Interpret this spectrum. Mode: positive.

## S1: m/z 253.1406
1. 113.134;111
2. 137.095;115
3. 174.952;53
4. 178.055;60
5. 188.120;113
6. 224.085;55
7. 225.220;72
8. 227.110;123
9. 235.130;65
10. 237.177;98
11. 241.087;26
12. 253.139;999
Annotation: Tentative composition C12H22NaO4+. Another ion of the same compound would help confirm this. Observed at 5.4 min.

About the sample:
Source: Homo sapiens
Acquired on: maXis
Sample: time: week 5.5; method: C18 positive ESI, maXis Q-TOF; clinical group: healthy; material: skin swab, Face; treatment: common beauty products applied
Data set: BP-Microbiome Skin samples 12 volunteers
